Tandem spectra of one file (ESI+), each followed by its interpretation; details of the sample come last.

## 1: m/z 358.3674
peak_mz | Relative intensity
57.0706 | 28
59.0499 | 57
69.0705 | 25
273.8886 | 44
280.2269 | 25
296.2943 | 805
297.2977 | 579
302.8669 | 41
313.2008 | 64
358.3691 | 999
Ion formula C22H48NO2+; adduct and structure open. Eluted at 1387 s.

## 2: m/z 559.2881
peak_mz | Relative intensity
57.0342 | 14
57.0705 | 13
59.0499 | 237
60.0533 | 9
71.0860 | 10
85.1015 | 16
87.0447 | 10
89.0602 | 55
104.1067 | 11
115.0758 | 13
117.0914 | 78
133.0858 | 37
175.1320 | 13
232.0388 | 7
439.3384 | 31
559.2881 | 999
Low-mass fragments fit 133.0858 C6H13O3+, 117.0914 C6H13O2+, 115.0758 C6H11O2+, 89.0602 C4H9O2+, 85.1015 C6H13+, 57.0705 C4H9+. Often a marker: 133.0858 (polyethylene glycol unit), 89.0602 (polyethylene glycol unit); isomers are possible. Eluted at 1359 s.

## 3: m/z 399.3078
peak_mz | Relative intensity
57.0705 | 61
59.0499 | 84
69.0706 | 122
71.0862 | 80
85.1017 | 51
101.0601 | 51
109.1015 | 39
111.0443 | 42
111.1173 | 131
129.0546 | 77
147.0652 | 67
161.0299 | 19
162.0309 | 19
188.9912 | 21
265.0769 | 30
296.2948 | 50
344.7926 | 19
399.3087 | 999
Low-mass fragments fit 129.0546 C6H9O3+, 111.1173 C8H15+, 111.0443 C6H7O2+, 109.1015 C8H13+, 101.0601 C5H9O2+, 85.1017 C6H13+, 71.0862 C5H11+, 69.0706 C5H9+, 57.0705 C4H9+. Eluted at 1382 s.

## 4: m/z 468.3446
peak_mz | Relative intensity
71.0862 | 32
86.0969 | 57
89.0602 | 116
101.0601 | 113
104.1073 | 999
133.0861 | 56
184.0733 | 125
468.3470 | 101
Likely the lipid LPC O-15:0 (C23H50NO6P, [M+H]+). Eluted at 1389 s.
Peak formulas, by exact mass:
m/z 468.3470 C23H51NO6P+ precursor
m/z 184.0733 C5H15NO4P+
m/z 104.1073 C5H14NO+
m/z 101.0601 C5H9O2+
m/z 86.0969 C5H12N+

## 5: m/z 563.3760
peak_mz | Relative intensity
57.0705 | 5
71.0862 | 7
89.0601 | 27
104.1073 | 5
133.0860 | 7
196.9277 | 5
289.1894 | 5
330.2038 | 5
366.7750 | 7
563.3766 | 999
Tentatively PPG (9), CC(O)COC(C)COC(C)COC(C)COC(C)COC(C)COC(C)COC(C)COC(C)CO (C27H56O10, [M+Na]+). Class: Organooxygen compounds. Another ion of the same compound would help confirm this. Eluted at 1358 s.
Peak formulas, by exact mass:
m/z 563.3766 C27H56NaO10+ precursor
m/z 133.0860 C6H13O3+
m/z 89.0601 C4H9O2+
m/z 71.0862 C5H11+
m/z 57.0705 C4H9+

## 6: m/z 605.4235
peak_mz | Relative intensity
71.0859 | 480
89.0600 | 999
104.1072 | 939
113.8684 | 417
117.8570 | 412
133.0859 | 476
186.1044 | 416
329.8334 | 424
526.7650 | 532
[M+Na]+ of C30H62O10; a weak lead is Polidocanol, CCCCCCCCCCCCOCCOCCOCCOCCOCCOCCOCCOCCOCCO or something close to it. Eluted at 1361 s.

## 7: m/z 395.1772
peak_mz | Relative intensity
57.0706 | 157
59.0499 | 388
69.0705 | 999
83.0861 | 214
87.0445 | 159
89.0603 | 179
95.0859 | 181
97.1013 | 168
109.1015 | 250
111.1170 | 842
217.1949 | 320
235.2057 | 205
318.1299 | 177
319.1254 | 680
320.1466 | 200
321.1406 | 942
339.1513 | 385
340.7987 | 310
Losses from the precursor: C2H5NO2 to 320.1466. Low-mass fragments fit 111.1170 C8H15+, 109.1015 C8H13+, 97.1013 C7H13+, 95.0859 C7H11+, 89.0603 C4H9O2+, 87.0445 C4H7O2+, 83.0861 C6H11+, 69.0705 C5H9+. Often a marker: 89.0603 (polyethylene glycol unit); isomers are possible. Formula candidates: C14H27N4O9+ 0.20. Eluted at 1380 s.

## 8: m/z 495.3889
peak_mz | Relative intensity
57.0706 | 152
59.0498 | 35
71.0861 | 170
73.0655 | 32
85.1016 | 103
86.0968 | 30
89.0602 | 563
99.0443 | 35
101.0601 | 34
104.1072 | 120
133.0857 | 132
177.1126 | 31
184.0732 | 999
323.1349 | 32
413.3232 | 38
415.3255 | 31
Low-mass fragments fit 104.1072 C5H14NO+, 89.0602 C4H9O2+, 85.1016 C6H13+, 71.0861 C5H11+, 57.0706 C4H9+. Often a marker: 89.0602 (polyethylene glycol unit); isomers are possible. Eluted at 1364 s.

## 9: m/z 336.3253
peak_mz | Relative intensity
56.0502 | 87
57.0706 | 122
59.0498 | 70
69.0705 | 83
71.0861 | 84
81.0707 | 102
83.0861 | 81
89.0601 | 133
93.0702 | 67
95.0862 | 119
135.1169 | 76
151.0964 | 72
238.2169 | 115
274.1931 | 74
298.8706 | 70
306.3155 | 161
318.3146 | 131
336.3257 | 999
Tentatively the lipid SPB 22:2;O2 (C22H43NO2, [M+H-H2O]+). Eluted at 1373 s.
Peak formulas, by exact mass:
m/z 336.3257 C22H42NO+ precursor
m/z 306.3155 C21H40N+ loss of CH2O
m/z 238.2169 C15H28NO+ loss of C7H14
m/z 135.1169 C10H15+
m/z 95.0862 C7H11+
m/z 93.0702 C7H9+
m/z 83.0861 C6H11+
m/z 81.0707 C6H9+
m/z 71.0861 C5H11+
m/z 69.0705 C5H9+
m/z 59.0498 C3H7O+
m/z 57.0706 C4H9+
m/z 56.0502 C3H6N+

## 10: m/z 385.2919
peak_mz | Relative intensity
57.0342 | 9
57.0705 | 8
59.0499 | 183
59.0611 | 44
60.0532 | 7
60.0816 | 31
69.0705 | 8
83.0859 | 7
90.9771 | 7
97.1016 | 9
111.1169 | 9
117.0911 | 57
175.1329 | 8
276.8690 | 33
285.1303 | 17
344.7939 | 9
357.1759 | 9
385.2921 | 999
[M+Na]+ of C20H42O5; a weak lead is 3,6,9,12-Tetraoxatetracosan-1-ol, CCCCCCCCCCCCOCCOCCOCCOCCO or something close to it. Class: Organooxygen compounds. Another ion of the same compound would help confirm this. Eluted at 1354 s.
Peak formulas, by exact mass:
m/z 385.2921 C20H42NaO5+ precursor
m/z 175.1329 C9H19O3+
m/z 117.0911 C6H13O2+
m/z 111.1169 C8H15+
m/z 97.1016 C7H13+
m/z 69.0705 C5H9+
m/z 59.0499 C3H7O+
m/z 57.0705 C4H9+
m/z 57.0342 C3H5O+

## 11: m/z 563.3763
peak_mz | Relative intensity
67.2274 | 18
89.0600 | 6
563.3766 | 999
Ion formula C27H56NaO10+; adduct and structure open. Another ion of the same compound would help confirm this. Eluted at 1381 s.

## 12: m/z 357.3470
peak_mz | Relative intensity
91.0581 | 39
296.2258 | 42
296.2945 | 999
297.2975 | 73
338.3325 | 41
Ion formula probably C21H45N2O2+. Eluted at 1369 s.

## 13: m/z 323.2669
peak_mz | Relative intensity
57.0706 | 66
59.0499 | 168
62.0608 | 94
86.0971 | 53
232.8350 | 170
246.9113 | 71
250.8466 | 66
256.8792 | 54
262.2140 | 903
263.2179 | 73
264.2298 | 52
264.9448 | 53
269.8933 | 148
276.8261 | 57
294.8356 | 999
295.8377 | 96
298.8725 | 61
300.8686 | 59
Low-mass fragments fit 86.0971 C5H12N+. Eluted at 1380 s.

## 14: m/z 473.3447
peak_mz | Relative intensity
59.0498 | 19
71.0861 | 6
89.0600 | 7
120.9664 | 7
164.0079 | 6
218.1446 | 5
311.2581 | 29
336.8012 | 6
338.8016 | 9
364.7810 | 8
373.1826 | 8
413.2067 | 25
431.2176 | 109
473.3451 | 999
Ion formula probably C24H50NaO7+. Another ion of the same compound would help confirm this. Eluted at 1368 s.

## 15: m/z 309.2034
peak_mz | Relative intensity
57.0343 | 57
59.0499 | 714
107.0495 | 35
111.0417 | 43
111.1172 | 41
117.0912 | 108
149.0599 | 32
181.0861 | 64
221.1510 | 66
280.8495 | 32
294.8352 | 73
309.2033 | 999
Tentatively 2,2,4-Trimethyl-1,3-pentadienol diisobutyrate, CC(C)C(=O)OCC(C)(C)C(OC(=O)C(C)C)C(C)C (C16H30O4, [M+Na]+). Eluted at 1363 s.
Structure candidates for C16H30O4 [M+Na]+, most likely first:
2,2,4-Trimethyl-1,3-pentadienol diisobutyrate, CC(C)C(=O)OCC(C)(C)C(OC(=O)C(C)C)C(C)C: 52%
something else: 48%
Peak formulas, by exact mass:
m/z 309.2033 C16H30NaO4+ precursor
m/z 221.1510 C12H22NaO2+ loss of C4H8O2
m/z 117.0912 C6H13O2+
m/z 111.1172 C8H15+
m/z 111.0417 C4H8NaO2+
m/z 107.0495 C7H7O+
m/z 59.0499 C3H7O+
m/z 57.0343 C3H5O+

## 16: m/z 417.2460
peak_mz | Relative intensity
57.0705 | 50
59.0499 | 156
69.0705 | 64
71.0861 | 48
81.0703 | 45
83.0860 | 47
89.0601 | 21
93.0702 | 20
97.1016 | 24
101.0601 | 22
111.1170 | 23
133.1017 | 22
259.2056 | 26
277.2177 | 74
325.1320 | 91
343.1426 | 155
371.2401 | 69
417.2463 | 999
Low-mass fragments fit 133.1017 C10H13+, 111.1170 C8H15+, 101.0601 C5H9O2+, 97.1016 C7H13+, 93.0702 C7H9+, 89.0601 C4H9O2+, 83.0860 C6H11+, 81.0703 C6H9+, 71.0861 C5H11+, 69.0705 C5H9+, 57.0705 C4H9+. Eluted at 1371 s.

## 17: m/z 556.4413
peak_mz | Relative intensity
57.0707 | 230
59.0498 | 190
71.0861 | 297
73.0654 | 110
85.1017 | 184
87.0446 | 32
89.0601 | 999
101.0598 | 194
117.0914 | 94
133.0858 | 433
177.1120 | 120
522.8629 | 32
[M+NH4]+ of C28H58O9; probably Octaethylene glycol monododecyl ether, CCCCCCCCCCCCOCCOCCOCCOCCOCCOCCOCCOCCO or a near isomer. Class: Organooxygen compounds. Eluted at 1389 s.
Structure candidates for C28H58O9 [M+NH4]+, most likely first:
Octaethylene glycol monododecyl ether, CCCCCCCCCCCCOCCOCCOCCOCCOCCOCCOCCOCCO: 73%
something else: 27%
Peak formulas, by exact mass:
m/z 177.1120 C8H17O4+
m/z 133.0858 C6H13O3+
m/z 117.0914 C6H13O2+
m/z 101.0598 C5H9O2+
m/z 89.0601 C4H9O2+
m/z 85.1017 C6H13+
m/z 73.0654 C4H9O+
m/z 71.0861 C5H11+
m/z 59.0498 C3H7O+
m/z 57.0707 C4H9+

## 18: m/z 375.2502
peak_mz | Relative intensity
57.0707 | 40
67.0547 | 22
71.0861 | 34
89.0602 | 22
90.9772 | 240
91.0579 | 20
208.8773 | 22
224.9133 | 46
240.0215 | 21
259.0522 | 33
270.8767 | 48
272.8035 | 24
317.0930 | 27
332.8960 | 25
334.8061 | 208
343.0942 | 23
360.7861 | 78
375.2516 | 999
Ion formula C21H36NaO4+; adduct and structure open. Another ion of the same compound would help confirm this. Eluted at 1377 s.

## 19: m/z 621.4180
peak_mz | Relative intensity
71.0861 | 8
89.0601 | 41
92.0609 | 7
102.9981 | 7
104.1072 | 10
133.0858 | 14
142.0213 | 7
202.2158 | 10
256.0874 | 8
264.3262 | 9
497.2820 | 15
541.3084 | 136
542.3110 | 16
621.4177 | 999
Ion formula C30H62NaO11+; adduct and structure open. Another ion of the same compound would help confirm this. Eluted at 1359 s.

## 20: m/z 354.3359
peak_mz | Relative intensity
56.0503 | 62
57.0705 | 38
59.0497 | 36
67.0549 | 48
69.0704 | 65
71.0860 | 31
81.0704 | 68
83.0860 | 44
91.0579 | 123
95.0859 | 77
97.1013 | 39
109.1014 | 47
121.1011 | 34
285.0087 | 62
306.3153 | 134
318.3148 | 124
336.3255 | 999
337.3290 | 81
Ion formula C22H44NO2+; adduct and structure open. Eluted at 1378 s.

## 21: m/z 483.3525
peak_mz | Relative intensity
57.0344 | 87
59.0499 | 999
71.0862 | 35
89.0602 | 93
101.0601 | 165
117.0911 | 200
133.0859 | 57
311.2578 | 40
Tentatively PPG (8), CC(O)COC(C)COC(C)COC(C)COC(C)COC(C)COC(C)COC(C)CO (C24H50O9, [M+H]+). Class: Organooxygen compounds. Eluted at 1390 s.
Structure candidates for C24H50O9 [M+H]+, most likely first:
PPG (8), CC(O)COC(C)COC(C)COC(C)COC(C)COC(C)COC(C)COC(C)CO: 57%
something else: 43%
Peak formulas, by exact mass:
m/z 133.0859 C6H13O3+
m/z 117.0911 C6H13O2+
m/z 101.0601 C5H9O2+
m/z 89.0602 C4H9O2+
m/z 59.0499 C3H7O+
m/z 57.0344 C3H5O+

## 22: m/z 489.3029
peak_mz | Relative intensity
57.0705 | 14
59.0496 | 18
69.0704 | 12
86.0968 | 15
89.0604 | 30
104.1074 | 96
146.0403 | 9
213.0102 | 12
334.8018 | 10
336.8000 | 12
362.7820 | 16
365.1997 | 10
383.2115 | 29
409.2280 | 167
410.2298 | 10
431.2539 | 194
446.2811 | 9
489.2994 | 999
Low-mass fragments fit 104.1074 C5H14NO+, 89.0604 C4H9O2+, 86.0968 C5H12N+, 69.0704 C5H9+, 59.0496 C3H7O+, 57.0705 C4H9+. Often a marker: 104.1074 (choline), 89.0604 (polyethylene glycol unit); isomers are possible. Eluted at 1362 s.

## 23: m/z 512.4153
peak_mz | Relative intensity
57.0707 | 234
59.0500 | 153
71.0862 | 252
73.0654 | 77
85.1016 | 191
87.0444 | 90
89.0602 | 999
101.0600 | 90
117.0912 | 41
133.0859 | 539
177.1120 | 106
[M+NH4]+ of C26H54O8; a weak lead is Dodecylheptaglycol, CCCCCCCCCCCCOCCOCCOCCOCCOCCOCCOCCO or something close to it. Class: Organooxygen compounds. Eluted at 1366 s.
Structure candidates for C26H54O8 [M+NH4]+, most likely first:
Dodecylheptaglycol, CCCCCCCCCCCCOCCOCCOCCOCCOCCOCCOCCO: 52%
something else: 48%
Peak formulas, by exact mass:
m/z 177.1120 C8H17O4+
m/z 133.0859 C6H13O3+
m/z 117.0912 C6H13O2+
m/z 101.0600 C5H9O2+
m/z 89.0602 C4H9O2+
m/z 87.0444 C4H7O2+
m/z 85.1016 C6H13+
m/z 73.0654 C4H9O+
m/z 71.0862 C5H11+
m/z 59.0500 C3H7O+
m/z 57.0707 C4H9+

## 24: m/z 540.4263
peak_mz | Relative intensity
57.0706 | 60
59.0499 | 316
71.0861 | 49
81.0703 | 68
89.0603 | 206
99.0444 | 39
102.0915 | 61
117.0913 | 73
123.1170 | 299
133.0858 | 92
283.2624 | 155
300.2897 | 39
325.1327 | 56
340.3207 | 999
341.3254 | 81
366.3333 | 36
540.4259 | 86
Ion formula C31H58NO6+; adduct and structure open. Eluted at 1389 s.

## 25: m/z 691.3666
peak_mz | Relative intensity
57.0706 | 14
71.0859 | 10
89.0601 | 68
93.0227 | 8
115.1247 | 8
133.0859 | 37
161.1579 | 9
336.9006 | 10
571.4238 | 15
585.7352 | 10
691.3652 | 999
Ion formula probably C35H56NaO12+. Eluted at 1385 s.
Peak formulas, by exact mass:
m/z 691.3652 C35H56NaO12+ precursor
m/z 133.0859 C6H13O3+
m/z 89.0601 C4H9O2+
m/z 71.0859 C5H11+
m/z 57.0706 C4H9+

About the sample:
Organism: Bathymodiolus gladius
Acquired on: Q Exactive
Preparation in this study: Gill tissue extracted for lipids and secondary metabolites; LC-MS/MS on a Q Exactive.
Sample: material: gill tissue
Study: Bathymodiolus comp
